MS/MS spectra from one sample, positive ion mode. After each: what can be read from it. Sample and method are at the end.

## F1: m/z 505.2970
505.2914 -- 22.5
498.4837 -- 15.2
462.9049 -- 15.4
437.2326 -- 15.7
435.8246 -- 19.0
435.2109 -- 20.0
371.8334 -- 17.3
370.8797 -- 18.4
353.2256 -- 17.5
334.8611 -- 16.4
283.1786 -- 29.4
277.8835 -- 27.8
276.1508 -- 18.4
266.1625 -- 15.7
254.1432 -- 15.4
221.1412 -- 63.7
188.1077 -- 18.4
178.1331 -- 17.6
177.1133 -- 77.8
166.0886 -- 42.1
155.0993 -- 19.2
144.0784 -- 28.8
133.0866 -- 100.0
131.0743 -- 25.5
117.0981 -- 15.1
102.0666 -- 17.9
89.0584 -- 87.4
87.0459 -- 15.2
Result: Losses from the precursor: C5H8 to 437.2326. By mass alone: 89.0584 C4H9O2+, 87.0459 C4H7O2+. Often a marker: 89.0584 (polyethylene glycol unit); isomers are possible. It comes off at 3.5 min.

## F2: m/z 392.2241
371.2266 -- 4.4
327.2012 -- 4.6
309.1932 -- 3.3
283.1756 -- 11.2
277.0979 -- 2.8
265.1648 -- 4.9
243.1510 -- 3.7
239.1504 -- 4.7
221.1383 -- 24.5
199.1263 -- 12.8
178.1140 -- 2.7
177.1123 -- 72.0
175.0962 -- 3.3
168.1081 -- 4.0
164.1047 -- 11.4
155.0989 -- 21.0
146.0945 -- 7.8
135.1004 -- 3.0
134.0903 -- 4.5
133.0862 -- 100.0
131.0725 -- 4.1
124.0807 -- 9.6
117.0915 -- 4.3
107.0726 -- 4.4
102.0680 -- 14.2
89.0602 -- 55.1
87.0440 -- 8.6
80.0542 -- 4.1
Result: By mass alone: 89.0602 C4H9O2+, 87.0440 C4H7O2+. Often a marker: 89.0602 (polyethylene glycol unit); isomers are possible. It comes off at 3.6 min.

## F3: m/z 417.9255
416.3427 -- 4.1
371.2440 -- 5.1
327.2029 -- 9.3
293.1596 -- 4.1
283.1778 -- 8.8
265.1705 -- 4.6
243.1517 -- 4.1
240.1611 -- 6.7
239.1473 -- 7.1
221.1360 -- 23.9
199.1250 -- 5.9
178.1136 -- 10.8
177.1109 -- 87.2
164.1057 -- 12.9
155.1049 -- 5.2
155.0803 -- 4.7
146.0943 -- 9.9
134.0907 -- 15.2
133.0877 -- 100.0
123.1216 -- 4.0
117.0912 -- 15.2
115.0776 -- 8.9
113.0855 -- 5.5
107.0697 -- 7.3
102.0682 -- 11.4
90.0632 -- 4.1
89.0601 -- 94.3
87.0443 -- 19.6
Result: By mass alone: 107.0697 C4H11O3+, 89.0601 C4H9O2+, 87.0443 C4H7O2+. Often a marker: 89.0601 (polyethylene glycol unit); isomers are possible. It comes off at 3.7 min.

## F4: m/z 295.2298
295.2267 -- 48.7 [C18H31O3+ (precursor)]
278.2140 -- 31.1
277.2172 -- 100.0 [C18H29O2+]
260.2042 -- 9.7
259.1995 -- 36.0
233.1291 -- 10.0
231.2276 -- 7.6
231.2094 -- 9.8 [C17H27+]
208.0799 -- 10.2
197.1327 -- 17.5 [C15H17+]
173.0740 -- 13.9
165.1263 -- 13.4 [C11H17O+]
161.1296 -- 9.3
157.1021 -- 12.7 [C12H13+]
153.1311 -- 9.7
151.1120 -- 30.1 [C10H15O+]
142.0987 -- 12.9
125.1044 -- 12.4
121.0989 -- 20.0
119.0902 -- 14.3
105.0955 -- 13.9
105.0742 -- 21.6
80.9552 -- 8.7
Result: Ion C18H31O3+, likely [M+H]+ of C18H30O3; structure open. Likely class: Fatty Acyls. It comes off at 4.2 min.

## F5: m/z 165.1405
156.1404 -- 14.0
139.1298 -- 7.3
138.1268 -- 100.0 [C9H16N+]
133.9774 -- 19.4
121.0964 -- 13.4
112.1231 -- 15.7
111.1174 -- 58.7 [C8H15+]
109.1037 -- 16.3
96.1047 -- 12.1
96.0840 -- 41.8
82.0645 -- 2.1
Result: Ion C10H17N2+, likely [M+H]+ of C10H16N2; structure open. A better scan would help confirm this. It comes off at 4.3 min.
Candidates for C10H16N2 [M+H]+, with the chance of each: 2,5-diisocyano-2,5-dimethylhexane, [C-]#[N+]C(C)(C)CCC(C)(C)[N+]#[C-], p=28%; 1,8-diisocyanooctane, [C-]#[N+]CCCCCCCC[N+]#[C-], p=12%; 2,2,5,5-tetramethylhexanedinitrile, CC(C)(C#N)CCC(C)(C)C#N, p=9%; 2,5-diisocyano-2,4-dimethylhexane, [C-]#[N+]C(C)C(C)CC(C)(C)[N+]#[C-], p=4%; none of these, p=47%

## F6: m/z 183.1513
183.1487 -- 100.0 [C10H19N2O+ (precursor)]
177.9861 -- 10.8
166.1453 -- 32.4
165.1395 -- 52.1 [C10H17N2+]
161.9585 -- 18.9
159.9658 -- 27.1
141.9568 -- 10.6
138.1268 -- 64.0 [C9H16N+]
131.9734 -- 45.6
121.1022 -- 15.6 [C9H13+]
111.1160 -- 22.9 [C8H15+]
96.0782 -- 10.8
82.0694 -- 19.0
Result: Tentative composition C10H19N2O+. A better scan would help confirm this. It comes off at 4.3 min.

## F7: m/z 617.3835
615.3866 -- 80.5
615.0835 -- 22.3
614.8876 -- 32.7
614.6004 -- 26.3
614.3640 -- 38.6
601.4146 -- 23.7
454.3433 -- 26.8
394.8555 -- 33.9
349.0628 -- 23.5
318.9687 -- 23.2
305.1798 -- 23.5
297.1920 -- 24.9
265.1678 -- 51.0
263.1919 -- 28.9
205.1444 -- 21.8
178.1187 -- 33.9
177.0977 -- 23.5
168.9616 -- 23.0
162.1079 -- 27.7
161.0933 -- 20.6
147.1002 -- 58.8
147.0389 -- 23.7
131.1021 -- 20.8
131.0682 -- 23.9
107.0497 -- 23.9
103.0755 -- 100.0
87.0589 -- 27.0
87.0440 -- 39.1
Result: By mass alone: 87.0440 C4H7O2+. It comes off at 4.4 min.

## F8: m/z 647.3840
647.3748 -- 51.4 [C36H55O10+ (precursor)]
592.4668 -- 4.5
521.7071 -- 3.3
471.3424 -- 7.4 [C30H47O4+]
455.3508 -- 6.3 [C30H47O3+]
454.3383 -- 18.6
453.3382 -- 100.0
436.3301 -- 3.3
407.3334 -- 3.3
357.2359 -- 4.8
337.2510 -- 3.4
335.0793 -- 4.1 [C16H15O8+]
323.2348 -- 3.7
317.2162 -- 4.8
311.2802 -- 3.6
235.1674 -- 6.2 [C15H23O2+]
231.1708 -- 4.6
221.1400 -- 4.2
217.1261 -- 3.3
200.9909 -- 3.5
196.1312 -- 3.6
189.1621 -- 3.5
187.1562 -- 3.4
176.1378 -- 3.8
161.1216 -- 4.1
147.1010 -- 11.3 [C7H15O3+]
103.0786 -- 11.5
101.0603 -- 4.8 [C5H9O2+]
Result: Tentative composition C36H55O10+. It comes off at 4.4 min.
Candidates for C36H54O10 [M+H]+, with the chance of each: CC1(C(=O)O)CCC2(C)CCC3(C)C(=CC(=O)C4C5(C)CCC(OC6OC(C(=O)O)C(O)C(O)C6O)C(C)(C)C5CCC43C)C2C1, p=14%; none of these, p=86%

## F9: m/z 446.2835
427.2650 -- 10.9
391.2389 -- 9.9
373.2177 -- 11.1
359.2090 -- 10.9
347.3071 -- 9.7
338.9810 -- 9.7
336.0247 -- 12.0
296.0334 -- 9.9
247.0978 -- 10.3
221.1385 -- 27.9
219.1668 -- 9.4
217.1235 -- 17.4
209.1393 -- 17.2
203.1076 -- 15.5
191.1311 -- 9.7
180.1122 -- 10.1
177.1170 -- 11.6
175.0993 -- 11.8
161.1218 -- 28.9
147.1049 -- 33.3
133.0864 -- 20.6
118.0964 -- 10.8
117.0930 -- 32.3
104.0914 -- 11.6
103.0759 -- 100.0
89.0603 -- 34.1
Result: By mass alone: 117.0930 C6H13O2+, 89.0603 C4H9O2+. Often a marker: 89.0603 (polyethylene glycol unit); isomers are possible. It comes off at 4.4 min.

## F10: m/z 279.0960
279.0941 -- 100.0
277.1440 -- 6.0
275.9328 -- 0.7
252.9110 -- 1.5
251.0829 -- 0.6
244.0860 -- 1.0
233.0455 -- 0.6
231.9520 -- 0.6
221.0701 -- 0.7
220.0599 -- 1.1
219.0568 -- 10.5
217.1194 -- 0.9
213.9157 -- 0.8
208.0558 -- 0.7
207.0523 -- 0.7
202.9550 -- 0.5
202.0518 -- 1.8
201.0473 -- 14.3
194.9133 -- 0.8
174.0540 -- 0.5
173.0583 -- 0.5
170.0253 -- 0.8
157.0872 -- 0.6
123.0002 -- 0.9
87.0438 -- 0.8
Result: Tentatively Triphenylphosphine oxide, O=P(c1ccccc1)(c1ccccc1)c1ccccc1 (C18H15OP, [M+H]+). It comes off at 4.5 min.

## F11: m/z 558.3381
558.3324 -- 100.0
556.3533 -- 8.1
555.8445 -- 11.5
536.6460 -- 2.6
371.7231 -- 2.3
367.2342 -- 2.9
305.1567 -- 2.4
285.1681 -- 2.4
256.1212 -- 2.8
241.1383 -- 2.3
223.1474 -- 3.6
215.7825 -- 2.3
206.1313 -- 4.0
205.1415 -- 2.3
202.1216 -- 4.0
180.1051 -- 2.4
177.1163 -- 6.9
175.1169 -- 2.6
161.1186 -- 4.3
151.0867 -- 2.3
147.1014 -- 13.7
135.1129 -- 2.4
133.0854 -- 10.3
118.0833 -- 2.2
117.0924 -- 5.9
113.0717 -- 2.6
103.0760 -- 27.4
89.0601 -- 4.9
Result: By mass alone: 113.0717 C5H9N2O+, 89.0601 C4H9O2+. Often a marker: 89.0601 (polyethylene glycol unit); isomers are possible. It comes off at 4.5 min.

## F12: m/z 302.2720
302.2703 -- 12.4 [C17H36NO3+ (precursor)]
300.2663 -- 5.0
285.2627 -- 8.8
285.1784 -- 3.3
285.1350 -- 2.5
285.1122 -- 2.8
284.2605 -- 35.2 [C17H34NO2+]
282.0672 -- 2.8
280.9536 -- 4.4
268.0697 -- 2.9
267.2521 -- 14.8
267.0423 -- 5.2
266.2499 -- 100.0 [C17H32NO+]
265.2350 -- 3.2
264.2317 -- 6.5
249.2168 -- 9.0
248.2399 -- 8.0 [C17H30N+]
246.2198 -- 3.7
237.2173 -- 3.0
236.2374 -- 16.9 [C16H30N+]
230.9289 -- 4.6
225.1708 -- 4.5
200.2012 -- 3.6
183.1773 -- 12.8
166.9806 -- 5.2
95.0838 -- 5.6 [C7H11+]
87.0786 -- 5.8
Result: Tentatively the lipid SPB 17:1;O3 (C17H35NO3, [M+H]+). It comes off at 4.6 min.

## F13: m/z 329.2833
329.2832 -- 100.0 [C18H37N2O3+ (precursor)]
316.1354 -- 1.1
312.9511 -- 2.2
312.9235 -- 2.2
311.9048 -- 1.7
310.9207 -- 1.2
309.9077 -- 1.3
308.9096 -- 3.2
306.8835 -- 1.6
284.2773 -- 1.3
283.2760 -- 2.6 [C17H35N2O+]
281.8936 -- 2.5
273.0981 -- 1.6
266.2476 -- 16.2 [C17H32NO+]
240.2331 -- 2.2 [C15H30NO+]
237.2190 -- 1.4 [C16H29O+]
210.0906 -- 2.3
208.0656 -- 1.0
171.0346 -- 3.0
159.0838 -- 1.9
158.1167 -- 2.4 [C8H16NO2+]
147.1126 -- 2.0 [C6H15N2O2+]
140.9574 -- 1.6
133.0899 -- 1.7
130.0890 -- 2.2
113.0586 -- 4.7 [C6H9O2+]
84.1003 -- 2.2
84.0820 -- 7.0 [C5H10N+]
Result: Tentative composition C18H37N2O3+. A better scan would help confirm this. It comes off at 4.6 min.

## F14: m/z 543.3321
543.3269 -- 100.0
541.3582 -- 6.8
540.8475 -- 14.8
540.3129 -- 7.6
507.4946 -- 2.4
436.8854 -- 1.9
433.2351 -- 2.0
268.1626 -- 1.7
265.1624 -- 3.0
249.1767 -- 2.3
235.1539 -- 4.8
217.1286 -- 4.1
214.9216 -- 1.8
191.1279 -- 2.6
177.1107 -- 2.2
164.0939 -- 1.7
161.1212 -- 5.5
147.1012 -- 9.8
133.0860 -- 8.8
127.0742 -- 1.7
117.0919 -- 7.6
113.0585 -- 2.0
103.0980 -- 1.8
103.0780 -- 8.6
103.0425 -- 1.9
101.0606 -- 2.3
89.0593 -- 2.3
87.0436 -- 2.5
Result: By mass alone: 103.0980 C3H11N4+, 89.0593 C4H9O2+, 87.0436 C4H7O2+. Often a marker: 89.0593 (polyethylene glycol unit); isomers are possible. It comes off at 4.7 min.

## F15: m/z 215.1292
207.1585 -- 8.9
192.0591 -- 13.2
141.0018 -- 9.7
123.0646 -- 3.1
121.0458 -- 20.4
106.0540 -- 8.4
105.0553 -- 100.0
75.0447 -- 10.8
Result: Formula candidates: C11H19O4+ (score 0.17, explains 47%). By mass alone: 75.0447 C3H7O2+. It comes off at 4.7 min.

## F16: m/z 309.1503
309.1484 -- 100.0 [C20H21O3+ (precursor)]
290.9145 -- 2.7
278.1264 -- 5.7
277.1258 -- 4.3 [C19H17O2+]
267.0948 -- 4.2
256.1056 -- 3.5
255.0873 -- 2.9
250.1360 -- 3.8
249.1241 -- 3.6
249.0900 -- 4.9 [C17H13O2+]
239.9421 -- 2.9
235.0781 -- 20.1 [C16H11O2+]
229.0880 -- 3.4 [C14H13O3+]
221.1023 -- 3.6
208.0867 -- 3.3
189.0724 -- 2.7
185.1015 -- 3.5
185.0801 -- 2.6
174.0795 -- 2.8
171.0799 -- 4.1 [C12H11O+]
165.0727 -- 5.3
163.0753 -- 11.2 [C10H11O2+]
162.0661 -- 11.0
161.0625 -- 5.5
137.0612 -- 7.2 [C8H9O2+]
133.0660 -- 6.3 [C9H9O+]
107.0486 -- 6.0 [C7H7O+]
104.0740 -- 2.7
Result: Tentative composition C20H21O3+. A better scan would help confirm this. It comes off at 4.8 min.

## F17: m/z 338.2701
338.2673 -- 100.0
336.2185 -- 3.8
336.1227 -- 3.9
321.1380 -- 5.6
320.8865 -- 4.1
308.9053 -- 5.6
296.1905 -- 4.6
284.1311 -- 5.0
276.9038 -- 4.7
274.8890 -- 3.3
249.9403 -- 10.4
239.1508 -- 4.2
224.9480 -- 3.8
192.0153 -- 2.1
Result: Tentative composition C18H37NNaO3+. Another ion of the same compound would help confirm this. It comes off at 4.8 min.

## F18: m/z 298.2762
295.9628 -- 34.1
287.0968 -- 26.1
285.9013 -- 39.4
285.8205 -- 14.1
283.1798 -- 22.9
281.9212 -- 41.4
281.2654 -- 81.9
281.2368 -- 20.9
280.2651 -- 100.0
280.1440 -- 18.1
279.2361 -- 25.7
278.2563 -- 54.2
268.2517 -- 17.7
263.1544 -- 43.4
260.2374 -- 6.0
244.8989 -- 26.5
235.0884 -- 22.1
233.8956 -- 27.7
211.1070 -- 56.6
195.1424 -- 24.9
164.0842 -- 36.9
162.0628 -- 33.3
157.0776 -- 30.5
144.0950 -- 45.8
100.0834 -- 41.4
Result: Tentative composition C18H36NO2+. Much of the strong signal is not assigned to this ion. It comes off at 4.8 min.

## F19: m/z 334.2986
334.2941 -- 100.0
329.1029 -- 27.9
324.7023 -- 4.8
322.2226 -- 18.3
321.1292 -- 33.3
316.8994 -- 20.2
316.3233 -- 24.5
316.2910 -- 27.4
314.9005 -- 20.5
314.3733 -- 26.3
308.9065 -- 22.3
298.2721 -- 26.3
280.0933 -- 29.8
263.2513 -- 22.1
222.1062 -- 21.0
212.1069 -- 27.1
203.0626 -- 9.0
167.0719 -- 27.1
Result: Tentative composition C18H40NO4+. A better scan would help confirm this. Much of the strong signal is not assigned to this ion. It comes off at 4.8 min.

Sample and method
Organism: Homo sapiens
MS platform: maXis
This injection: extract: ethanol-water 1:1; material: facial skin swab; clinical group: healthy; method: C18 reverse phase, ESI positive, maXis
Data set: Shiseido skin samples
MassIVE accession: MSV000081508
